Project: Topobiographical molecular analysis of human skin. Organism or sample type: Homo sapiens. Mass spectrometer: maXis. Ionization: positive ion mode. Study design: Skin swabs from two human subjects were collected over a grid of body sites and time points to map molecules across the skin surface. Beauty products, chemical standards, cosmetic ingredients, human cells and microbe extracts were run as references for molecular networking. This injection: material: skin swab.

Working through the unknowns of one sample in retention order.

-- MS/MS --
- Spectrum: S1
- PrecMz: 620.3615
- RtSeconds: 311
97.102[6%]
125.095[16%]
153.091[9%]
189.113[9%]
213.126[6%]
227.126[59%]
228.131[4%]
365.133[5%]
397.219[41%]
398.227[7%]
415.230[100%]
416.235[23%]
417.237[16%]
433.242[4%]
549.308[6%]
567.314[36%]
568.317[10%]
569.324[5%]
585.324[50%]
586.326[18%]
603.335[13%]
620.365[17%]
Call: Ion formula probably C30H54NO12+.
Assigned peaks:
- 97.102: C7H13+
- 125.095: C8H13O+
- 153.091: C9H13O2+
- 213.126: C15H17O+
- 227.126: C12H19O4+
- 397.219: C21H33O7+
- 415.230: C21H35O8+
- 433.242: C21H37O9+
- 549.308: C30H45O9+ (H9NO3 lost)
- 567.314: C30H47O10+ (2 H2O + NH3 lost)
- 585.324: C30H49O11+ (H2O + NH3 lost)
- 603.335: C30H51O12+ (NH3 lost)
- 620.365: C30H54NO12+ (precursor)

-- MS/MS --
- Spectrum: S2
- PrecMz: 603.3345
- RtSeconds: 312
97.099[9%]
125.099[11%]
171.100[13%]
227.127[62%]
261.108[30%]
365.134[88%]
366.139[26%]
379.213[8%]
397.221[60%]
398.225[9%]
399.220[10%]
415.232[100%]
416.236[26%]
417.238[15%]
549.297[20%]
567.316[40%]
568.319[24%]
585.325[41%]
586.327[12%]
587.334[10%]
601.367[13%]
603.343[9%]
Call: Ion formula probably C30H51O12+.
Assigned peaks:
- 97.099: C7H13+
- 171.100: C9H15O3+
- 227.127: C12H19O4+
- 261.108: C15H17O4+
- 379.213: C21H31O6+
- 397.221: C21H33O7+
- 399.220: C17H35O10+
- 415.232: C21H35O8+
- 549.297: C30H45O9+ (3 H2O lost)
- 567.316: C30H47O10+ (2 H2O lost)
- 585.325: C30H49O11+ (H2O lost)

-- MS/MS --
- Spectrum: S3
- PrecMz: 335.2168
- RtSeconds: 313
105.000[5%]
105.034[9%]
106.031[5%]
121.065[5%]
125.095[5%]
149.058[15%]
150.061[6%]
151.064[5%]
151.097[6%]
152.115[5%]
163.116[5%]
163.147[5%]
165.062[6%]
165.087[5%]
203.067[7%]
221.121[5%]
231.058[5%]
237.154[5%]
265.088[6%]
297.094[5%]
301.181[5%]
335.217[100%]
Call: Ion formula probably C18H32NaO4+. This ion alone may not settle the call.

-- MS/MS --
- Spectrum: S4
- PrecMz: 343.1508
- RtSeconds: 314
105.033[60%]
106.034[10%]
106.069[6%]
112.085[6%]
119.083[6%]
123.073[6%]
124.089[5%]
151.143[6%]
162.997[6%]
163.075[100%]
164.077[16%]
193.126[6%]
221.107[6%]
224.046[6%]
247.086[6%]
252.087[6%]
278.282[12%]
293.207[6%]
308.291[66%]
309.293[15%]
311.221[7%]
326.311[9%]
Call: [M+H]+ of C20H22O5; a weak lead is Di(propylene glycol) dibenzoate, CC(COCC(C)OC(=O)c1ccccc1)OC(=O)c1ccccc1 or something close to it. (p = 0.58).
Chance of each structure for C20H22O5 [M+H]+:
- 0.43 Di(propylene glycol) dibenzoate, CC(COCC(C)OC(=O)c1ccccc1)OC(=O)c1ccccc1
- 0.19 2-(2-benzoyloxypropoxy)propyl benzoate, CC(COC(=O)c1ccccc1)OCC(C)OC(=O)c1ccccc1
- 0.08 3-(3-benzoyloxypropoxy)propyl benzoate, O=C(OCCCOCCCOC(=O)c1ccccc1)c1ccccc1
- 0.30 not listed
Assigned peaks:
- 105.033: C7H5O+
- 163.075: C10H11O2+

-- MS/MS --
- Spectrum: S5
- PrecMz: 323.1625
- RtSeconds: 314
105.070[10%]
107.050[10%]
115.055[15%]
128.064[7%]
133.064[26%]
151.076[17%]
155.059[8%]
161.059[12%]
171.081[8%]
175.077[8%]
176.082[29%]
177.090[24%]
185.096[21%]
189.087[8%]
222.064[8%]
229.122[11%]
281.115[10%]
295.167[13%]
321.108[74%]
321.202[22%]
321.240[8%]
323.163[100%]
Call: Ion formula probably C21H23O3+. A better scan would help confirm this. (p = 0.84).
Assigned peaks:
- 105.070: C8H9+
- 107.050: C7H7O+
- 115.055: C9H7+
- 133.064: C9H9O+
- 151.076: C9H11O2+
- 161.059: C10H9O2+
- 171.081: C12H11O+
- 177.090: C11H13O2+
- 185.096: C13H13O+
- 229.122: C15H17O2+ (C6H6O lost)
- 281.115: C18H17O3+ (C3H6 lost)
- 295.167: C20H23O2+ (CO lost)
- 323.163: C21H23O3+ (precursor)

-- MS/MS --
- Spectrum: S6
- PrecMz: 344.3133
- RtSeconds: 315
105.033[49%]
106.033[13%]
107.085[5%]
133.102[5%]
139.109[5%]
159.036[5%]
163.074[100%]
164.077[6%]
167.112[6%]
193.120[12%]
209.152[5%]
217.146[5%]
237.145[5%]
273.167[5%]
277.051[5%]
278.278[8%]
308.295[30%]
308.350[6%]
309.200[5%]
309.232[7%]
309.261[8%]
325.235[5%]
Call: Ion formula probably C20H42NO3+.

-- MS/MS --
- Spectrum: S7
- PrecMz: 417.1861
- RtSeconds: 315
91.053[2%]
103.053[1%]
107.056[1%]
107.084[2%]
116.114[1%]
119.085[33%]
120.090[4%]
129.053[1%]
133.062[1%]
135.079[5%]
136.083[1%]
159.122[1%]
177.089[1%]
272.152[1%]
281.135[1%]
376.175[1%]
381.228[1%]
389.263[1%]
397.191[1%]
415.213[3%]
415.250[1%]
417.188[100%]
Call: Ion formula probably C23H29O7+. A better scan would help confirm this. (p = 0.72).
Assigned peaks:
- 91.053: C7H7+
- 107.084: C8H11+
- 119.085: C9H11+
- 135.079: C9H11O+
- 417.188: C23H29O7+ (precursor)

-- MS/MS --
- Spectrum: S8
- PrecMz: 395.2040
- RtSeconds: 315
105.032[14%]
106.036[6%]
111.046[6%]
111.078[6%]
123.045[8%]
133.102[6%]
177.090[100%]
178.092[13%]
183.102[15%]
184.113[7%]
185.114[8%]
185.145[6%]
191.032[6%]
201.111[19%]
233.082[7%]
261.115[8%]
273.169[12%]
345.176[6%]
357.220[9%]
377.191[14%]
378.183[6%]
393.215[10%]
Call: Ion formula probably C21H31O7+. This ion alone may not settle the call. (p = 0.77).
Assigned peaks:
- 105.032: C7H5O+
- 123.045: C7H7O2+
- 133.102: C10H13+
- 177.090: C11H13O2+
- 183.102: C10H15O3+
- 185.114: C10H17O3+
- 191.032: C10H7O4+
- 201.111: C10H17O4+
- 273.169: C14H25O5+
- 377.191: C21H29O6+ (H2O lost)
